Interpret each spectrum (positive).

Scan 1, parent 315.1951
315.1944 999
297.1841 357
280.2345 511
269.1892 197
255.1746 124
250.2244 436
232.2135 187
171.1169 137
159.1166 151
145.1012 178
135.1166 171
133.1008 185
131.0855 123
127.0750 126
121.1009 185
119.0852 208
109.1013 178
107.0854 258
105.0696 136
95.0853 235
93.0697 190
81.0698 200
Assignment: Ion formula C20H27O3+; adduct and structure open. Confidence 1.00. RT 587 s.
Fragment ions: 81.0698 C6H9+; 93.0697 C7H9+; 95.0853 C7H11+; 105.0696 C8H9+; 107.0854 C8H11+; 109.1013 C8H13+; 119.0852 C9H11+; 121.1009 C9H13+; 127.0750 C7H11O2+; 131.0855 C10H11+; 133.1008 C10H13+; 135.1166 C10H15+; 145.1012 C11H13+; 159.1166 C12H15+; 171.1169 C13H15+; 255.1746 C18H23O+; 269.1892 C19H25O+; 297.1841 C20H25O2+; 315.1944 C20H27O3+ precursor

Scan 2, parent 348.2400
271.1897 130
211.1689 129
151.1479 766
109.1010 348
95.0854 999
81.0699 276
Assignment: By mass alone: 151.1479 C11H19+, 109.1010 C8H13+, 95.0854 C7H11+, 81.0699 C6H9+. RT 611 s.

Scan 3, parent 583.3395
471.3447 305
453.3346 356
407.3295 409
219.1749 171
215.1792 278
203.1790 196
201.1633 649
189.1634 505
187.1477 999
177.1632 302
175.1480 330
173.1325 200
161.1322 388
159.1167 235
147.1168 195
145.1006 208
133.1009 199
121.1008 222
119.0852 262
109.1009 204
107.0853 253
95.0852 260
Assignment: By mass alone: 173.1325 C13H17+, 161.1322 C12H17+, 159.1167 C12H15+, 147.1168 C11H15+, 145.1006 C11H13+, 133.1009 C10H13+, 121.1008 C9H13+, 119.0852 C9H11+, 109.1009 C8H13+, 107.0853 C8H11+, 95.0852 C7H11+. Ranked ion formulas (unconfirmed): C31H52O8P+ (100% of fragment height). RT 523 s.

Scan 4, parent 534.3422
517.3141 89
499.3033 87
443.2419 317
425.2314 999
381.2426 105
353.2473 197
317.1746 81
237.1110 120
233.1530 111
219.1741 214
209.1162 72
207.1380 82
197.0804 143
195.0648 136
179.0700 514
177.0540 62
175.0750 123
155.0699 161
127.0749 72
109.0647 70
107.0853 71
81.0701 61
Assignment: Ion formula probably C30H48NO7+. Confidence 0.56. RT 644 s.
Fragment ions: 81.0701 C6H9+; 107.0853 C8H11+; 109.0647 C7H9O+; 127.0749 C7H11O2+; 155.0699 C8H11O3+; 175.0750 C11H11O2+; 177.0540 C10H9O3+; 179.0700 C10H11O3+; 195.0648 C10H11O4+; 197.0804 C10H13O4+; 207.1380 C13H19O2+; 209.1162 C12H17O3+; 219.1741 C15H23O+; 233.1530 C15H21O2+; 237.1110 C13H17O4+; 317.1746 C19H25O4+; 353.2473 C24H33O2+; 499.3033 C30H43O6+; 517.3141 C30H45O7+

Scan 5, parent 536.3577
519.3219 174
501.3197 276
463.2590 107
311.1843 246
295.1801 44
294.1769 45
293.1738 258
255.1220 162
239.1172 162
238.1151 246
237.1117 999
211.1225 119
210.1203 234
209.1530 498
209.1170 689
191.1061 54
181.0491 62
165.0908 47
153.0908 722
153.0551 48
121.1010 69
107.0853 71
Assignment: Ion C30H50NO7+, likely [M+NH4]+ of C30H46O7; structure open. Confidence 0.85. RT 662 s.
Fragment ions: 107.0853 C8H11+; 121.1010 C9H13+; 153.0551 C8H9O3+; 153.0908 C9H13O2+; 165.0908 C10H13O2+; 181.0491 C9H9O4+; 191.1061 C12H15O2+; 209.1170 C12H17O3+; 209.1530 C13H21O2+; 237.1117 C13H17O4+; 255.1220 C13H19O5+; 293.1738 C17H25O4+; 311.1843 C17H27O5+; 501.3197 C30H45O6+

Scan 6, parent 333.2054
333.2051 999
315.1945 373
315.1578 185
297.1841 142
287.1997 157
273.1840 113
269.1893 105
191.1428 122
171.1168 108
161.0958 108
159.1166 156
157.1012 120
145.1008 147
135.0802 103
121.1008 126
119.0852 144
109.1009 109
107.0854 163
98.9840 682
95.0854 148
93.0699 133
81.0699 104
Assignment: Ion formula C20H29O4+; adduct and structure open. Confidence 1.00. RT 556 s.
Fragment ions: 81.0699 C6H9+; 93.0699 C7H9+; 95.0854 C7H11+; 107.0854 C8H11+; 109.1009 C8H13+; 119.0852 C9H11+; 121.1008 C9H13+; 135.0802 C9H11O+; 145.1008 C11H13+; 157.1012 C12H13+; 159.1166 C12H15+; 161.0958 C11H13O+; 171.1168 C13H15+; 191.1428 C13H19O+; 269.1893 C19H25O+; 273.1840 C18H25O2+; 287.1997 C19H27O2+; 297.1841 C20H25O2+; 315.1945 C20H27O3+; 333.2051 C20H29O4+ precursor

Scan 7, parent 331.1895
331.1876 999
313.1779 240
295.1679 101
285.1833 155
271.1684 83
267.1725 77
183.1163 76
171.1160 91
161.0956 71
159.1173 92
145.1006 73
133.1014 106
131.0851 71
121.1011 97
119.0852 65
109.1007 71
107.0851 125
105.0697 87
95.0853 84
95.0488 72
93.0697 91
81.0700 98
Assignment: Neutral losses: H2O to 313.1779, 2 H2O to 295.1679, CH2O2 to 285.1833, C2H4O2 to 271.1684. By mass alone: 171.1160 C13H15+, 145.1006 C11H13+, 133.1014 C10H13+, 131.0851 C10H11+, 121.1011 C9H13+, 119.0852 C9H11+, 109.1007 C8H13+, 107.0851 C8H11+, 105.0697 C8H9+, 95.0853 C7H11+, 95.0488 C6H7O+, 93.0697 C7H9+, 81.0700 C6H9+. RT 538 s.

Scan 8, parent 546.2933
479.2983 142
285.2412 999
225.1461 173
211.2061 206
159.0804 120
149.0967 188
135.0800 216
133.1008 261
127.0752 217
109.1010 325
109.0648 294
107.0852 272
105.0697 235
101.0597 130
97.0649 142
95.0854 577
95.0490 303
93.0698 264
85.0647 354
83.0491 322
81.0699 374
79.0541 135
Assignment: Ion formula probably C23H48NO11S+. Confidence 0.65. RT 579 s.
Fragment ions: 79.0541 C6H7+; 81.0699 C6H9+; 83.0491 C5H7O+; 85.0647 C5H9O+; 93.0698 C7H9+; 95.0490 C6H7O+; 95.0854 C7H11+; 97.0649 C6H9O+; 101.0597 C5H9O2+; 105.0697 C8H9+; 107.0852 C8H11+; 109.0648 C7H9O+; 109.1010 C8H13+; 127.0752 C7H11O2+; 133.1008 C10H13+; 135.0800 C9H11O+; 149.0967 C10H13O+; 159.0804 C11H11O+; 211.2061 C14H27O+; 285.2412 C17H33O3+

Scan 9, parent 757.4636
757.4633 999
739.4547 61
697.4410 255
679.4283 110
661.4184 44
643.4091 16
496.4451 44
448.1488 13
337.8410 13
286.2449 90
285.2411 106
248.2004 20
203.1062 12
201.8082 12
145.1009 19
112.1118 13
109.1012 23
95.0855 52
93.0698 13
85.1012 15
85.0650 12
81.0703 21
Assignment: Ion formula probably C42H65N2O10+. A better scan would help confirm this. Confidence 0.86. RT 571 s.
Fragment ions: 81.0703 C6H9+; 85.0650 C5H9O+; 85.1012 C6H13+; 93.0698 C7H9+; 95.0855 C7H11+; 109.1012 C8H13+; 112.1118 C7H14N+; 145.1009 C11H13+; 203.1062 C13H15O2+; 248.2004 C16H26NO+; 285.2411 C17H33O3+; 643.4091 C40H55N2O5+; 661.4184 C40H57N2O6+; 697.4410 C40H61N2O8+; 757.4633 C42H65N2O10+ precursor

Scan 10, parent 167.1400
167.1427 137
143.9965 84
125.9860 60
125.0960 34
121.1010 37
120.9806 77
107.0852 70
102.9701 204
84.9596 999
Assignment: Ion formula probably C11H19O+. Some main peaks are unassigned, so the spectrum may be mixed. RT 595 s.

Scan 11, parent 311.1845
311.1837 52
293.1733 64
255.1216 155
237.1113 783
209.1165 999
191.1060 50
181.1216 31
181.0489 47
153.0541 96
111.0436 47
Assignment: Ion formula probably C17H27O5+. Confidence 0.83. RT 641 s.
Fragment ions: 111.0436 C6H7O2+; 153.0541 C8H9O3+; 181.0489 C9H9O4+; 191.1060 C12H15O2+; 209.1165 C12H17O3+; 237.1113 C13H17O4+; 255.1216 C13H19O5+; 293.1733 C17H25O4+; 311.1837 C17H27O5+ precursor

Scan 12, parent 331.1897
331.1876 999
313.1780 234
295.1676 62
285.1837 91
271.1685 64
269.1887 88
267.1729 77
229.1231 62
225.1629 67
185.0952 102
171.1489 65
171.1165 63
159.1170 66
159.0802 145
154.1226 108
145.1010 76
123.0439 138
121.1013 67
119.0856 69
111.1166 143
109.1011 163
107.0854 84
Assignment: Neutral losses: H2O to 313.1780, CH2O2 to 285.1837, C2H4O2 to 271.1685, CH2O2 + H2O to 267.1729. By mass alone: 171.1489 C9H19N2O+, 171.1165 C13H15+, 159.1170 C12H15+, 154.1226 C9H16NO+, 145.1010 C11H13+, 123.0439 C7H7O2+, 121.1013 C9H13+, 119.0856 C9H11+, 111.1166 C8H15+, 109.1011 C8H13+, 107.0854 C8H11+. RT 532 s.

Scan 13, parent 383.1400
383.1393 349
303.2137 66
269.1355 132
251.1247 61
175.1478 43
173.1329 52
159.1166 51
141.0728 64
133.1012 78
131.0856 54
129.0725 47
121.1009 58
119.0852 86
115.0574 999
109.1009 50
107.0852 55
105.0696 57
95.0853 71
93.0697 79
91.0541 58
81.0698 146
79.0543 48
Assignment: By mass alone: 159.1166 C12H15+, 133.1012 C10H13+, 131.0856 C10H11+, 121.1009 C9H13+, 119.0852 C9H11+, 109.1009 C8H13+, 107.0852 C8H11+, 105.0696 C8H9+, 95.0853 C7H11+, 93.0697 C7H9+, 91.0541 C7H7+, 81.0698 C6H9+. RT 535 s.

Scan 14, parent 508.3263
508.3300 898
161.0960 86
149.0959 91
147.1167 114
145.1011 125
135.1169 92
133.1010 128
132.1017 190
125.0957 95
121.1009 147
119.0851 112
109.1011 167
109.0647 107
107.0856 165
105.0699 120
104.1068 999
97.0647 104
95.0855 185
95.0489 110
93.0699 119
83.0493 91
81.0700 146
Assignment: Ranked ion formulas (unconfirmed): C28H46NO7+ (100% of fragment height). If C28H46NO7+: fragments: 161.0960 C11H13O+, 149.0959 C10H13O+, 147.1167 C11H15+, 145.1011 C11H13+, 135.1169 C10H15+, 133.1010 C10H13+, 132.1017 C6H14NO2+, 125.0957 C8H13O+, 121.1009 C9H13+, 119.0851 C9H11+, 109.1011 C8H13+, 109.0647 C7H9O+, 107.0856 C8H11+, 105.0699 C8H9+, 104.1068 C5H14NO+, 97.0647 C6H9O+, 95.0855 C7H11+, 95.0489 C6H7O+, 93.0699 C7H9+, 83.0493 C5H7O+, 81.0700 C6H9+. RT 577 s.

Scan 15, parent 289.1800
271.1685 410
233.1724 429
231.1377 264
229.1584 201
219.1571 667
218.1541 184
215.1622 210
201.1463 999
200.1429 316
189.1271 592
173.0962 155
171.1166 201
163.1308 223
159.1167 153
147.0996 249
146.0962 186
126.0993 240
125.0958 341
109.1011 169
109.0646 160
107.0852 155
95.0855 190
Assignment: Neutral losses: H2O to 271.1685, C2H4O2 to 229.1584. By mass alone: 171.1166 C13H15+, 159.1167 C12H15+, 125.0958 C8H13O+, 109.1011 C8H13+, 109.0646 C7H9O+, 107.0852 C8H11+, 95.0855 C7H11+. RT 586 s.

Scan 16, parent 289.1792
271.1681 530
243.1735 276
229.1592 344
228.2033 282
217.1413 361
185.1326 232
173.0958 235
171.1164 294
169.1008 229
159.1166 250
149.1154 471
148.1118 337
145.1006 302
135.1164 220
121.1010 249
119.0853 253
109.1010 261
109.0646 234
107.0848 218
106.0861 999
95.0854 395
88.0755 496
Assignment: Ion formula probably C18H25O3+. Confidence 0.84. RT 578 s.
Fragment ions: 95.0854 C7H11+; 107.0848 C8H11+; 109.0646 C7H9O+; 109.1010 C8H13+; 119.0853 C9H11+; 121.1010 C9H13+; 135.1164 C10H15+; 145.1006 C11H13+; 159.1166 C12H15+; 169.1008 C13H13+; 171.1164 C13H15+; 173.0958 C12H13O+; 185.1326 C14H17+; 229.1592 C16H21O+; 243.1735 C17H23O+; 271.1681 C18H23O2+

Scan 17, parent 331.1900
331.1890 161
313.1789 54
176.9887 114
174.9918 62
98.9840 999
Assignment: Ion formula C20H27O4+; adduct and structure open. A better scan would help confirm this. Some main peaks are unassigned, so the spectrum may be mixed. RT 556 s.

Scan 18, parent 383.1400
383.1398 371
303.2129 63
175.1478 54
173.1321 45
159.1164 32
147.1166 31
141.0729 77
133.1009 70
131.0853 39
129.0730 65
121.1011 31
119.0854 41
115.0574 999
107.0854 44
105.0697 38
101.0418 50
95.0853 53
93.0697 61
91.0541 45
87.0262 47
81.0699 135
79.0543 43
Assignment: By mass alone: 133.1009 C10H13+, 95.0853 C7H11+, 93.0697 C7H9+, 81.0699 C6H9+. RT 529 s.

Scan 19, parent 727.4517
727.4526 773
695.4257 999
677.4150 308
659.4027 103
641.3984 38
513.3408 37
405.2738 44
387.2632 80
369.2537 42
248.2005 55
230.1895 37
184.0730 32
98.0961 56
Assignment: Neutral losses: CH4O to 695.4257. By mass alone: 98.0961 C6H12N+. Ranked ion formulas (unconfirmed): C41H63N2O9+ (95% of fragment height). RT 596 s.

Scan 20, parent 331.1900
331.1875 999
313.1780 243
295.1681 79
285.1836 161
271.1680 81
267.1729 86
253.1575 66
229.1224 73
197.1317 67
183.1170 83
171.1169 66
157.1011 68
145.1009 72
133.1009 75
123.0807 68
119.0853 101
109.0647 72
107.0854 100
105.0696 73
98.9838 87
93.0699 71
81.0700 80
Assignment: Neutral losses: H2O to 313.1780, CH2O2 to 285.1836, C2H4O2 to 271.1680, CH2O2 + H2O to 267.1729. By mass alone: 171.1169 C13H15+, 157.1011 C12H13+, 145.1009 C11H13+, 133.1009 C10H13+, 123.0807 C8H11O+, 119.0853 C9H11+, 109.0647 C7H9O+, 107.0854 C8H11+, 105.0696 C8H9+, 93.0699 C7H9+, 81.0700 C6H9+. RT 562 s.

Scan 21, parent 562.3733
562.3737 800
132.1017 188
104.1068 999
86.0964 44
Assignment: Tentatively LDGCC 22:6, CCC=CCC=CCC=CCC=CCC=CCC=CCCC(=O)OCC(O)COC(OCC[N+](C)(C)C)C(=O)[O-] or a related isomer (C32H51NO7, [M+H]+). Confidence 0.67. RT 611 s.
Fragment ions: 86.0964 C5H12N+; 104.1068 C5H14NO+; 132.1017 C6H14NO2+; 562.3737 C32H52NO7+ precursor
Candidates for C32H51NO7 [M+H]+, with the chance of each: 67% LDGCC 22:6, CCC=CCC=CCC=CCC=CCC=CCC=CCCC(=O)OCC(O)COC(OCC[N+](C)(C)C)C(=O)[O-]; 3% CCC=CCC=CCC=CCC=CCC=CCC=CCCC(=O)OC(CO)COC(OCC[N+](C)(C)C)C(=O)[O-] (in silico); 30% something else

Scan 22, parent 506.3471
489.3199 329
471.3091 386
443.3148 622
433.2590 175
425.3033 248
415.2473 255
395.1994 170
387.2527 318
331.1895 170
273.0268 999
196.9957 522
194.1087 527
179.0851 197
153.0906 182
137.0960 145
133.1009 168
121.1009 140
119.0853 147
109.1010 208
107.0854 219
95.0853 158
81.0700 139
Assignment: Ion formula probably C29H48NO6+. Confidence 0.85. RT 653 s.
Fragment ions: 81.0700 C6H9+; 95.0853 C7H11+; 107.0854 C8H11+; 109.1010 C8H13+; 119.0853 C9H11+; 121.1009 C9H13+; 133.1009 C10H13+; 137.0960 C9H13O+; 153.0906 C9H13O2+; 179.0851 C14H11+; 194.1087 C15H14+•; 331.1895 C20H27O4+; 387.2527 C24H35O4+; 425.3033 C28H41O3+; 433.2590 C25H37O6+; 443.3148 C28H43O4+; 471.3091 C29H43O5+; 489.3199 C29H45O6+
